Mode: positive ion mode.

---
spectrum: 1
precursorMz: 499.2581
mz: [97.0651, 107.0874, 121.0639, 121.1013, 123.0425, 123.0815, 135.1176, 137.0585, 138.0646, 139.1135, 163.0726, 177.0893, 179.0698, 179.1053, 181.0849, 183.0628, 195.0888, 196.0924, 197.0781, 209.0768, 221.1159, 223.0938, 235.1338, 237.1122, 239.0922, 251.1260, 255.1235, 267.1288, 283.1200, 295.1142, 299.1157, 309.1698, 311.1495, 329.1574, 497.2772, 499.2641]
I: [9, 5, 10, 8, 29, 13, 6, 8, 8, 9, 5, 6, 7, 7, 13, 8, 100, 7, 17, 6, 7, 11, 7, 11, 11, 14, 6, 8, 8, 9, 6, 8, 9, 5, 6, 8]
Small ions: 121.1013 C9H13+, 97.0651 C6H9O+. RT = 473 s

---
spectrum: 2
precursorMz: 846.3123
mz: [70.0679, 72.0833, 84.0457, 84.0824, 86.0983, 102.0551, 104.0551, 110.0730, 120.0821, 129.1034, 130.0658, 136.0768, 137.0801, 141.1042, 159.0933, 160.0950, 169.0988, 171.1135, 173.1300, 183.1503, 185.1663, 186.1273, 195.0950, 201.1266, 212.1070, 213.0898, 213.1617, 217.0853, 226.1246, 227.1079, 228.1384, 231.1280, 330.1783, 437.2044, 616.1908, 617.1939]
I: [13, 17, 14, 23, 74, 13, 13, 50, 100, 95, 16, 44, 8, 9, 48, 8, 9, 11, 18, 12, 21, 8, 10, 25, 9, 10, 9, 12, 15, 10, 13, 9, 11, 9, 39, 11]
Small ions: 102.0551 C4H8NO2+. RT = 347 s

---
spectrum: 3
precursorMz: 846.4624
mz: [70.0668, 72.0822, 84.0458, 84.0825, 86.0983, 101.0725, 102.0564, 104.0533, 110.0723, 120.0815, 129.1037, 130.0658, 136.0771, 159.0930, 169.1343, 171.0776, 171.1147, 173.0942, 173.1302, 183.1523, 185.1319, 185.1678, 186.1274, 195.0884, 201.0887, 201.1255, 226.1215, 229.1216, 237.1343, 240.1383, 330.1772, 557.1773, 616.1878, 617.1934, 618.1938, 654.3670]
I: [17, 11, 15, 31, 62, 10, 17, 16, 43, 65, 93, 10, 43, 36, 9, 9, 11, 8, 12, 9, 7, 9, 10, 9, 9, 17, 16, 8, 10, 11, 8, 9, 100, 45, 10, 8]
No confident match or formula. RT = 339 s

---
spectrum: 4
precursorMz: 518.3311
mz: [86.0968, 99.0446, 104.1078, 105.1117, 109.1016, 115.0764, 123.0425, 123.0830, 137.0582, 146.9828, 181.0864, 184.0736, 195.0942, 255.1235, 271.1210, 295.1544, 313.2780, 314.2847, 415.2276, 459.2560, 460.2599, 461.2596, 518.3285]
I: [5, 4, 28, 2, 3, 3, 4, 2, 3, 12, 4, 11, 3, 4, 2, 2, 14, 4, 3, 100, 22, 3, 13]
Mass differences fit C3H9N to 459.2560. Small ions: 86.0968 C5H12N+. RT = 391 s

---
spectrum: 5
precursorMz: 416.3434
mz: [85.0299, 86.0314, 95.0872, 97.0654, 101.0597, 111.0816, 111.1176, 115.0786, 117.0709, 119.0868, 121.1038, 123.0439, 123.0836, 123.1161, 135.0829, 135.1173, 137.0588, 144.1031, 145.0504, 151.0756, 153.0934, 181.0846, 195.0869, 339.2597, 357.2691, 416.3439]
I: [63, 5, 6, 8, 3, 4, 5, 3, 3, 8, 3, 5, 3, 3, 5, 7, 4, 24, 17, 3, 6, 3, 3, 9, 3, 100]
Small ions: 123.0439 C7H7O2+, 97.0654 C6H9O+. RT = 363 s

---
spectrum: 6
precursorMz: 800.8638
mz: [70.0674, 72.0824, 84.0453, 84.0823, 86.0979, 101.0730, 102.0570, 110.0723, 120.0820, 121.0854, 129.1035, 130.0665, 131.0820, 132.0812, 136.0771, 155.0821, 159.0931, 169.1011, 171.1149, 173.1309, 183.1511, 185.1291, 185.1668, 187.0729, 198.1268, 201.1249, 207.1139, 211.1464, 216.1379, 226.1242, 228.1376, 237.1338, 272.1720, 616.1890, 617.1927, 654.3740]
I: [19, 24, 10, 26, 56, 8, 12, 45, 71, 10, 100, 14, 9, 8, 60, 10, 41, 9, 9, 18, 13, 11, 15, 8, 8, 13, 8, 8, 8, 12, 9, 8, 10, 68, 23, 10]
Small ions: 169.1011 C13H13+, 132.0812 C9H10N+. RT = 340 s

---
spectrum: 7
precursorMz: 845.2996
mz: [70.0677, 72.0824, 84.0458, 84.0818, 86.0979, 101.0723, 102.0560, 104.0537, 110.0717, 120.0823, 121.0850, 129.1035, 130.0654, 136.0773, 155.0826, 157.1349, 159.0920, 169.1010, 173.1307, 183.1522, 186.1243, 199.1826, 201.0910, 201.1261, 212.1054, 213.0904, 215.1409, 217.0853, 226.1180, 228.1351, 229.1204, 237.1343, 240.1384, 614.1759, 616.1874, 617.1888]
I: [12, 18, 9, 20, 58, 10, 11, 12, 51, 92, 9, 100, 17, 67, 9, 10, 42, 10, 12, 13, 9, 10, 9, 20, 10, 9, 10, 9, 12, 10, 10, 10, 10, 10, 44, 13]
Small ions: 169.1010 C13H13+, 130.0654 C9H8N+. Often a marker: 130.0654 (indole methylene); isomers are possible. RT = 347 s

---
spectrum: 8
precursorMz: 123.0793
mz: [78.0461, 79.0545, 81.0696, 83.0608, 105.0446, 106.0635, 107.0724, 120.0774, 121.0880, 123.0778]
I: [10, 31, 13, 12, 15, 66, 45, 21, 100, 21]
C8H11O+; most likely C8H10O as [M+H]+. No structure assigned. RT = 729 s

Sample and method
Source: Rattus sp.
Acquired on: maXis
Preparation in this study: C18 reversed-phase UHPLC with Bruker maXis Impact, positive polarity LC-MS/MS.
Run details: material: pelvic floor muscle; extract: dilution 1X
Study: Rat Pelvic Floor Muscles Test Dataset Upload 2
Keywords: rat, pelvic floor muscles, pregnancy
Repository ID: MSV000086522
